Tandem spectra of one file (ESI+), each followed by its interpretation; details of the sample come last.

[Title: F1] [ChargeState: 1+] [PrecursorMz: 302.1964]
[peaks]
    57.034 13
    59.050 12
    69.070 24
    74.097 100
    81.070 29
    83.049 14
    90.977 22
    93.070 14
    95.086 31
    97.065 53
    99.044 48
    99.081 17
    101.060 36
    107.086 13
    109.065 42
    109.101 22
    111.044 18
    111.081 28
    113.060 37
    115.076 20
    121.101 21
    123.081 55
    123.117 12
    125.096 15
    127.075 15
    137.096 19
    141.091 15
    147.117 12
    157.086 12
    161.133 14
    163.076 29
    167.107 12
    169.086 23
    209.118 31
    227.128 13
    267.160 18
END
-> The ion is C15H28NO5+. This scan alone may not settle the call. (p = 0.96). Eluted at 192 s.
Peak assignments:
- 57.034 C3H5O+
- 59.050 C3H7O+
- 69.070 C5H9+
- 81.070 C6H9+
- 83.049 C5H7O+
- 93.070 C7H9+
- 95.086 C7H11+
- 97.065 C6H9O+
- 99.044 C5H7O2+
- 99.081 C6H11O+
- 101.060 C5H9O2+
- 107.086 C8H11+
- 109.065 C7H9O+
- 109.101 C8H13+
- 111.044 C6H7O2+
- 111.081 C7H11O+
- 113.060 C6H9O2+
- 115.076 C6H11O2+
- 121.101 C9H13+
- 123.117 C9H15+
- 125.096 C8H13O+
- 127.075 C7H11O2+
- 137.096 C9H13O+
- 141.091 C8H13O2+
- 147.117 C11H15+
- 157.086 C8H13O3+
- 161.133 C12H17+
- 163.076 C10H11O2+
- 167.107 C10H15O2+
- 169.086 C9H13O3+
- 209.118 C12H17O3+ (loss of C3H11NO2)
- 227.128 C12H19O4+ (loss of C3H9NO)
- 267.160 C15H23O4+ (loss of H2O + NH3)

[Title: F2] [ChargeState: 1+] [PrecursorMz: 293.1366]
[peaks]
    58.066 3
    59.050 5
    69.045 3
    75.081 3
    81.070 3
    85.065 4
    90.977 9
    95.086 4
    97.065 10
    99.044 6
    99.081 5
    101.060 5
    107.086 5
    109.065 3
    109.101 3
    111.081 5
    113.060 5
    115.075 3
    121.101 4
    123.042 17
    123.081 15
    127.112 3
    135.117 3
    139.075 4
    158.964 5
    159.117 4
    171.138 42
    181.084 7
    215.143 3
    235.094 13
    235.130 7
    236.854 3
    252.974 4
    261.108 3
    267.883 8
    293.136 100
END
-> Tentative composition C14H22NaO5+. (p = 0.57). Eluted at 179 s.
Peak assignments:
- 59.050 C3H7O+
- 75.081 C4H11O+
- 81.070 C6H9+
- 85.065 C5H9O+
- 95.086 C7H11+
- 97.065 C6H9O+
- 99.044 C5H7O2+
- 99.081 C6H11O+
- 101.060 C5H9O2+
- 107.086 C8H11+
- 109.065 C7H9O+
- 109.101 C8H13+
- 111.081 C7H11O+
- 113.060 C6H9O2+
- 115.075 C6H11O2+
- 121.101 C9H13+
- 123.042 C5H8NaO2+
- 127.112 C8H15O+
- 135.117 C10H15+
- 139.075 C8H11O2+
- 159.117 C12H15+
- 171.138 C10H19O2+
- 181.084 C8H14NaO3+
- 235.094 C11H16NaO4+ (loss of C3H6O)
- 235.130 C12H20NaO3+ (loss of C2H2O2)
- 293.136 C14H22NaO5+ (precursor)

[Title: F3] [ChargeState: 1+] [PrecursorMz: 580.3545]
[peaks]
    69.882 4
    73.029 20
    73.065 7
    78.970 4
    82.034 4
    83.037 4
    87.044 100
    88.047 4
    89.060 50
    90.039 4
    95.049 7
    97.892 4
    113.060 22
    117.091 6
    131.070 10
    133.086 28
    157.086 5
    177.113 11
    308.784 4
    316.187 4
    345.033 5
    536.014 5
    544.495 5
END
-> Tentative composition C24H54NO14+. Likely class: Organooxygen compounds. (p = 0.66). Eluted at 152 s.
Peak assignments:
- 73.029 C3H5O2+
- 73.065 C4H9O+
- 87.044 C4H7O2+
- 89.060 C4H9O2+
- 95.049 C6H7O+
- 113.060 C6H9O2+
- 117.091 C6H13O2+
- 131.070 C6H11O3+
- 133.086 C6H13O3+
- 157.086 C8H13O3+
- 177.113 C8H17O4+
Chance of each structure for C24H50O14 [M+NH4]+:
- OCCOCCOCCOCCOCCOCCOCCOCCOCCOCCOCCOCCOO 20%
- OCCOCCOCCOCCOCCOCCOOCCOCCOCCOCCOCCOCCO 4%
- other 76%

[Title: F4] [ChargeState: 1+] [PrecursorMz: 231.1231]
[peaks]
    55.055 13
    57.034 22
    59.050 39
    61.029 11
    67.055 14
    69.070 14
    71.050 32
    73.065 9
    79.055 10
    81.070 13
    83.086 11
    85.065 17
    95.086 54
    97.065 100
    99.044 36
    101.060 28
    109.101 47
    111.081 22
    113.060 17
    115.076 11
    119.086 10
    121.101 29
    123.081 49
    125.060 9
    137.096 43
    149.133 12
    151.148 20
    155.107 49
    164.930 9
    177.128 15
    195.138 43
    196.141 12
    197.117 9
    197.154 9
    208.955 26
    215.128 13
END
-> Tentative composition C11H19O5+. (p = 0.56). Eluted at 192 s.
Peak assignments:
- 55.055 C4H7+
- 57.034 C3H5O+
- 59.050 C3H7O+
- 61.029 C2H5O2+
- 67.055 C5H7+
- 69.070 C5H9+
- 71.050 C4H7O+
- 73.065 C4H9O+
- 79.055 C6H7+
- 81.070 C6H9+
- 83.086 C6H11+
- 85.065 C5H9O+
- 95.086 C7H11+
- 97.065 C6H9O+
- 99.044 C5H7O2+
- 101.060 C5H9O2+
- 109.101 C8H13+
- 111.081 C7H11O+
- 113.060 C6H9O2+
- 115.076 C6H11O2+
- 119.086 C9H11+
- 121.101 C9H13+
- 125.060 C7H9O2+
- 137.096 C9H13O+ (loss of C2H6O4)
- 155.107 C9H15O2+ (loss of C2H4O3)

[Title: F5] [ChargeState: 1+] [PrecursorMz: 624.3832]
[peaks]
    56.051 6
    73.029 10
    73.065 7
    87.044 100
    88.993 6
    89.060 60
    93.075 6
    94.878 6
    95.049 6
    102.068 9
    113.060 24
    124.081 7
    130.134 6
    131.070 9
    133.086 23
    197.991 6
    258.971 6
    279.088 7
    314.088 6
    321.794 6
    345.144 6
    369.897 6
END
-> By mass alone: 133.086 C6H13O3+, 131.070 C6H11O3+, 130.134 C6H16N3+, 113.060 C6H9O2+, 95.049 C6H7O+, 89.060 C4H9O2+, 87.044 C4H7O2+, 73.065 C4H9O+, 73.029 C3H5O2+. Often a marker: 133.086 (polyethylene glycol unit), 89.060 (polyethylene glycol unit); isomers are possible. Eluted at 155 s.

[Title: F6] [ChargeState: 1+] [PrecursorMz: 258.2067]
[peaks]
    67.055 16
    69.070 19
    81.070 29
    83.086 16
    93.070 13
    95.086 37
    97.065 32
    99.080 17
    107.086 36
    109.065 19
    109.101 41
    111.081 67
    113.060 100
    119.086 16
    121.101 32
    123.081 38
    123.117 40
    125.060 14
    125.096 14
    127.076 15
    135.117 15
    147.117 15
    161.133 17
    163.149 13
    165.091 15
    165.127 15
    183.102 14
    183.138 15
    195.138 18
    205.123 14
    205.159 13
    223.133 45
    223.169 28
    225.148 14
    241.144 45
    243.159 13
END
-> Likely formula C14H24O3 ([M+NH4]+, ion C14H28NO3+). (p = 0.76). Eluted at 198 s.
Peak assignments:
- 67.055 C5H7+
- 69.070 C5H9+
- 81.070 C6H9+
- 83.086 C6H11+
- 93.070 C7H9+
- 95.086 C7H11+
- 97.065 C6H9O+
- 99.080 C6H11O+
- 107.086 C8H11+
- 109.065 C7H9O+
- 109.101 C8H13+
- 111.081 C7H11O+
- 113.060 C6H9O2+
- 119.086 C9H11+
- 121.101 C9H13+
- 123.117 C9H15+
- 125.060 C7H9O2+
- 125.096 C8H13O+
- 127.076 C7H11O2+
- 135.117 C10H15+
- 147.117 C11H15+
- 161.133 C12H17+ (loss of C2H11NO3)
- 163.149 C12H19+ (loss of C2H9NO3)
- 165.127 C11H17O+ (loss of C3H11NO2)
- 183.138 C11H19O2+ (loss of C3H9NO)
- 195.138 C12H19O2+ (loss of C2H9NO)
- 205.159 C14H21O+ (loss of 2 H2O + NH3)
- 223.169 C14H23O2+ (loss of H2O + NH3)

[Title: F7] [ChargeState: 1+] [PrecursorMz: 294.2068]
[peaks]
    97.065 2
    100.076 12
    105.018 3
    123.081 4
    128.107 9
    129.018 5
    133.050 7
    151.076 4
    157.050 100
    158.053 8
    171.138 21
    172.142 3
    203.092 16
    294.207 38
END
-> Tentative composition C17H28NO3+. Another ion of the same compound would help confirm this. Much of the strong signal is not assigned to this ion. Eluted at 209 s.

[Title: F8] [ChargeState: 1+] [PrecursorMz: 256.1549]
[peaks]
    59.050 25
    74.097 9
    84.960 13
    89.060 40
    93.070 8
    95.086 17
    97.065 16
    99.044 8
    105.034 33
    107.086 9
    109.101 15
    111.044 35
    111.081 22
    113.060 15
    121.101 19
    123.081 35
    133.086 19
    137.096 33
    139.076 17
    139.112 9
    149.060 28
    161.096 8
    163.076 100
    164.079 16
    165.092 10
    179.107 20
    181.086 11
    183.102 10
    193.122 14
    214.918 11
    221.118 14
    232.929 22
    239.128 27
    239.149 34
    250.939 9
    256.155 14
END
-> Tentative composition C13H22NO4+. (p = 0.59). Eluted at 154 s.
Peak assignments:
- 59.050 C3H7O+
- 74.097 C4H12N+
- 89.060 C4H9O2+
- 93.070 C7H9+
- 95.086 C7H11+
- 97.065 C6H9O+
- 99.044 C5H7O2+
- 105.034 C7H5O+
- 107.086 C8H11+
- 109.101 C8H13+
- 111.044 C6H7O2+
- 111.081 C7H11O+
- 113.060 C6H9O2+
- 121.101 C9H13+
- 133.086 C6H13O3+
- 137.096 C9H13O+
- 139.076 C8H11O2+
- 139.112 C9H15O+
- 161.096 C11H13O+ (loss of C2H9NO3)
- 163.076 C10H11O2+ (loss of C3H11NO2)
- 165.092 C10H13O2+ (loss of C3H9NO2)
- 179.107 C11H15O2+ (loss of C2H7NO2)
- 181.086 C10H13O3+ (loss of C3H9NO)
- 183.102 C10H15O3+ (loss of C3H7NO)
- 193.122 C12H17O2+ (loss of CH5NO2)
- 221.118 C13H17O3+ (loss of H2O + NH3)
- 239.128 C13H19O4+ (loss of NH3)
- 256.155 C13H22NO4+ (precursor)

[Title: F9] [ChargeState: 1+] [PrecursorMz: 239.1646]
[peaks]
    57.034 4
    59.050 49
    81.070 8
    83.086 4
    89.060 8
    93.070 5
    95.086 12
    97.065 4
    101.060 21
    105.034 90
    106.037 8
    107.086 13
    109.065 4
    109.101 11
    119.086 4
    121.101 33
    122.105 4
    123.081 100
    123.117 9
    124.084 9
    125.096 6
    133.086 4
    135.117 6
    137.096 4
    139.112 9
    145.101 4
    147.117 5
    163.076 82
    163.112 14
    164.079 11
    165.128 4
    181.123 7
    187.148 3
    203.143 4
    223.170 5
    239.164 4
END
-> Tentative composition C14H23O3+. (p = 0.59). Eluted at 215 s.
Peak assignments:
- 59.050 C3H7O+
- 81.070 C6H9+
- 93.070 C7H9+
- 95.086 C7H11+
- 101.060 C5H9O2+
- 105.034 C7H5O+
- 107.086 C8H11+
- 109.065 C7H9O+
- 109.101 C8H13+
- 121.101 C9H13+
- 123.117 C9H15+
- 125.096 C8H13O+
- 135.117 C10H15+
- 139.112 C9H15O+
- 147.117 C11H15+ (loss of C3H8O3)
- 163.112 C11H15O+ (loss of C3H8O2)
- 181.123 C11H17O2+ (loss of C3H6O)
- 203.143 C14H19O+ (loss of 2 H2O)
- 239.164 C14H23O3+ (precursor)
Chance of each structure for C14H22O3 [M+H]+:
- 2-[(3S,4R)-4-methyl-2-oxo-3-(3-oxobutyl)cyclohexyl]propanal, CC(=O)CCC1C(=O)C(C(C)C=O)CCC1C 10%
- 2,6-dimethyl-2,6-bis(2-oxopropyl)cyclohexan-1-one, CC(=O)CC1(C)CCCC(C)(CC(C)=O)C1=O 6%
- other 84%

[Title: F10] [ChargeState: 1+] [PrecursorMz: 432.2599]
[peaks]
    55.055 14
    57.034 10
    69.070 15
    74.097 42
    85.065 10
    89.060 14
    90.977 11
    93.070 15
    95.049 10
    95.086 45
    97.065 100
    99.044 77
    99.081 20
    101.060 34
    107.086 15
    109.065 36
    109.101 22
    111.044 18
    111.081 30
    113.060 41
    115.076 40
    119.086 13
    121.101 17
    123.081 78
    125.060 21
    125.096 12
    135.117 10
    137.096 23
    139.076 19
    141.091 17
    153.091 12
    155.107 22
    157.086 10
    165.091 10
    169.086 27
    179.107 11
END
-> Tentative composition C21H38NO8+. (p = 0.80). Eluted at 207 s.
Peak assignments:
- 55.055 C4H7+
- 57.034 C3H5O+
- 69.070 C5H9+
- 85.065 C5H9O+
- 89.060 C4H9O2+
- 93.070 C7H9+
- 95.049 C6H7O+
- 95.086 C7H11+
- 97.065 C6H9O+
- 99.044 C5H7O2+
- 99.081 C6H11O+
- 101.060 C5H9O2+
- 107.086 C8H11+
- 109.065 C7H9O+
- 109.101 C8H13+
- 111.044 C6H7O2+
- 111.081 C7H11O+
- 113.060 C6H9O2+
- 115.076 C6H11O2+
- 119.086 C9H11+
- 121.101 C9H13+
- 125.060 C7H9O2+
- 125.096 C8H13O+
- 135.117 C10H15+
- 137.096 C9H13O+
- 139.076 C8H11O2+
- 141.091 C8H13O2+
- 153.091 C9H13O2+
- 155.107 C9H15O2+
- 157.086 C8H13O3+
- 165.091 C10H13O2+
- 169.086 C9H13O3+
- 179.107 C11H15O2+

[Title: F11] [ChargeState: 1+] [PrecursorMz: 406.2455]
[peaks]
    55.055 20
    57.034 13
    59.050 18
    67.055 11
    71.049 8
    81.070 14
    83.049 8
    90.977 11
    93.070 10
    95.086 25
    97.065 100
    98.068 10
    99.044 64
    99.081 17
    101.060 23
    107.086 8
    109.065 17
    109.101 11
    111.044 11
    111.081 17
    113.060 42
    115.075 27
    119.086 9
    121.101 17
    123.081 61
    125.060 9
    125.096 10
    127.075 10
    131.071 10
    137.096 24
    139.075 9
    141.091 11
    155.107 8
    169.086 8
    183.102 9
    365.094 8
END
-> Likely formula C19H32O8 ([M+NH4]+, ion C19H36NO8+). (p = 0.88). Eluted at 205 s.
Peak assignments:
- 55.055 C4H7+
- 57.034 C3H5O+
- 59.050 C3H7O+
- 67.055 C5H7+
- 71.049 C4H7O+
- 81.070 C6H9+
- 83.049 C5H7O+
- 93.070 C7H9+
- 95.086 C7H11+
- 97.065 C6H9O+
- 99.044 C5H7O2+
- 99.081 C6H11O+
- 101.060 C5H9O2+
- 107.086 C8H11+
- 109.065 C7H9O+
- 109.101 C8H13+
- 111.044 C6H7O2+
- 111.081 C7H11O+
- 113.060 C6H9O2+
- 115.075 C6H11O2+
- 119.086 C9H11+
- 121.101 C9H13+
- 125.060 C7H9O2+
- 125.096 C8H13O+
- 127.075 C7H11O2+
- 131.071 C6H11O3+
- 137.096 C9H13O+
- 139.075 C8H11O2+
- 141.091 C8H13O2+
- 155.107 C9H15O2+
- 169.086 C9H13O3+
- 183.102 C10H15O3+

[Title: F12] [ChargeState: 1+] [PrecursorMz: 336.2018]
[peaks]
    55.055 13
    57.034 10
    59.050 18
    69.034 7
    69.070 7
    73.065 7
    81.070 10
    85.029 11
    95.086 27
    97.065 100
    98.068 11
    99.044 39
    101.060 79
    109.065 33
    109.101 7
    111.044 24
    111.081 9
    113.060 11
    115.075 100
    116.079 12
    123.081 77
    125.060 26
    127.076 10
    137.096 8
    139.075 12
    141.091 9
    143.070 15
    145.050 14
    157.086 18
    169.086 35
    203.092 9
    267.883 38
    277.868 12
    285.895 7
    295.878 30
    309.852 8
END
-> Likely formula C15H26O7 ([M+NH4]+, ion C15H30NO7+). (p = 0.87). Eluted at 155 s.
Peak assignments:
- 55.055 C4H7+
- 57.034 C3H5O+
- 59.050 C3H7O+
- 69.034 C4H5O+
- 69.070 C5H9+
- 73.065 C4H9O+
- 81.070 C6H9+
- 85.029 C4H5O2+
- 95.086 C7H11+
- 97.065 C6H9O+
- 99.044 C5H7O2+
- 101.060 C5H9O2+
- 109.065 C7H9O+
- 109.101 C8H13+
- 111.044 C6H7O2+
- 111.081 C7H11O+
- 113.060 C6H9O2+
- 115.075 C6H11O2+
- 125.060 C7H9O2+
- 127.076 C7H11O2+
- 137.096 C9H13O+
- 139.075 C8H11O2+
- 141.091 C8H13O2+
- 143.070 C7H11O3+
- 145.050 C6H9O4+
- 157.086 C8H13O3+
- 169.086 C9H13O3+
- 203.092 C9H15O5+

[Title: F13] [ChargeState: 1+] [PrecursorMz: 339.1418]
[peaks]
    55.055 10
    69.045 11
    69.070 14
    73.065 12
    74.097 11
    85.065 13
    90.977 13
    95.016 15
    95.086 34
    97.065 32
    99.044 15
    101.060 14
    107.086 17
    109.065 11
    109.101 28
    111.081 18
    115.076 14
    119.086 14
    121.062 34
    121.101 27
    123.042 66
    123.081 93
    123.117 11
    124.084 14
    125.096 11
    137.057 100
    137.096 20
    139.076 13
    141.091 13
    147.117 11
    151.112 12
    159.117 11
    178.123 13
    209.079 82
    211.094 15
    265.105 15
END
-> Tentative composition C15H24NaO7+. (p = 0.73). Eluted at 216 s.
Peak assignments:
- 55.055 C4H7+
- 69.070 C5H9+
- 73.065 C4H9O+
- 85.065 C5H9O+
- 95.086 C7H11+
- 97.065 C6H9O+
- 99.044 C5H7O2+
- 101.060 C5H9O2+
- 107.086 C8H11+
- 109.065 C7H9O+
- 109.101 C8H13+
- 111.081 C7H11O+
- 115.076 C6H11O2+
- 119.086 C9H11+
- 121.062 C6H10NaO+
- 121.101 C9H13+
- 123.042 C5H8NaO2+
- 123.117 C9H15+
- 125.096 C8H13O+
- 137.057 C6H10NaO2+
- 137.096 C9H13O+
- 139.076 C8H11O2+
- 141.091 C8H13O2+
- 147.117 C11H15+
- 151.112 C10H15O+
- 159.117 C12H15+
- 209.079 C9H14NaO4+
- 211.094 C9H16NaO4+
- 265.105 C12H18NaO5+ (loss of C3H6O2)

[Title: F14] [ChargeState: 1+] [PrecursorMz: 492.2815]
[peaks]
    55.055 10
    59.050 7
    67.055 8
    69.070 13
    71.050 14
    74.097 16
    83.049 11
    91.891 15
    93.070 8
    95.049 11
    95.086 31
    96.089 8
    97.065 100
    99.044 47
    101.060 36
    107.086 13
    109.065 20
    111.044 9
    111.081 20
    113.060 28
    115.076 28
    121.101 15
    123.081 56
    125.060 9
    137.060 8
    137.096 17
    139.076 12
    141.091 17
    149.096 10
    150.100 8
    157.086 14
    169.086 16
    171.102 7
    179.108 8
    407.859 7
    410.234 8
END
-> Candidate ion formulas, none certain: C23H42NO10+ 0.77; C24H46NO5S2+ 0.10. Assuming C23H42NO10+: fragment formulas: 179.108 C11H15O2+, 171.102 C9H15O3+, 169.086 C9H13O3+, 157.086 C8H13O3+, 149.096 C10H13O+, 141.091 C8H13O2+, 139.076 C8H11O2+, 137.096 C9H13O+, 137.060 C8H9O2+, 125.060 C7H9O2+, 121.101 C9H13+, 115.076 C6H11O2+, 113.060 C6H9O2+, 111.081 C7H11O+, 111.044 C6H7O2+, 109.065 C7H9O+, 107.086 C8H11+, 101.060 C5H9O2+, 99.044 C5H7O2+, 97.065 C6H9O+, 95.086 C7H11+, 95.049 C6H7O+, 93.070 C7H9+, 83.049 C5H7O+, 71.050 C4H7O+, 69.070 C5H9+, 67.055 C5H7+, 59.050 C3H7O+, 55.055 C4H7+. Eluted at 202 s.

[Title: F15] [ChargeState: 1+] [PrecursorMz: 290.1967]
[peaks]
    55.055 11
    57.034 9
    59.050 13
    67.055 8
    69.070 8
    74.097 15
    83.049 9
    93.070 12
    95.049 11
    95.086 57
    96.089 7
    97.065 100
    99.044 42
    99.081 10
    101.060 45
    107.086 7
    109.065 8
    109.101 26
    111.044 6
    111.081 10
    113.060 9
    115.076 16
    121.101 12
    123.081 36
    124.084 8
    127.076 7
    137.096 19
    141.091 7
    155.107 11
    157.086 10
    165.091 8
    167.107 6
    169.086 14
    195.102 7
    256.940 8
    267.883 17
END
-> Tentative composition C14H28NO5+. This scan alone may not settle the call. (p = 0.78). Eluted at 172 s.
Peak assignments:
- 55.055 C4H7+
- 57.034 C3H5O+
- 59.050 C3H7O+
- 67.055 C5H7+
- 69.070 C5H9+
- 74.097 C4H12N+
- 83.049 C5H7O+
- 93.070 C7H9+
- 95.049 C6H7O+
- 95.086 C7H11+
- 97.065 C6H9O+
- 99.044 C5H7O2+
- 99.081 C6H11O+
- 101.060 C5H9O2+
- 107.086 C8H11+
- 109.065 C7H9O+
- 109.101 C8H13+
- 111.044 C6H7O2+
- 111.081 C7H11O+
- 113.060 C6H9O2+
- 115.076 C6H11O2+
- 121.101 C9H13+
- 127.076 C7H11O2+
- 137.096 C9H13O+
- 141.091 C8H13O2+
- 155.107 C9H15O2+
- 157.086 C8H13O3+
- 195.102 C11H15O3+ (loss of C3H13NO2)

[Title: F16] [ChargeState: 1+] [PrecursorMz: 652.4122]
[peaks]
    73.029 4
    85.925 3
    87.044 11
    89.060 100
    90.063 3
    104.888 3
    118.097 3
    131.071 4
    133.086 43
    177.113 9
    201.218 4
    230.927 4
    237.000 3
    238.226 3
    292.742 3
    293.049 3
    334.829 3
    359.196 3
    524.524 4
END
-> Likely HO-PEG14-OH, OCCOCCOCCOCCOCCOCCOCCOCCOCCOCCOCCOCCOCCOCCO (C28H58O15, [M+NH4]+). Likely class: Organooxygen compounds. (p = 0.84). Eluted at 163 s.
Peak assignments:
- 73.029 C3H5O2+
- 87.044 C4H7O2+
- 89.060 C4H9O2+ (*CCOCCO)
- 133.086 C6H13O3+ (*CCOCCOCCO)
- 177.113 C8H17O4+ (*CCOCCOCCOCCO)
Chance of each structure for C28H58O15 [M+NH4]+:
- HO-PEG14-OH, OCCOCCOCCOCCOCCOCCOCCOCCOCCOCCOCCOCCOCCOCCO 84%
- other 16%

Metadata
MS platform: Q Exactive
Run type: blank
Method: C18 positive mode DDA Q Exactive
Study: Maternal Infant Mouse Antibiotics
Keywords: antibiotics, milk
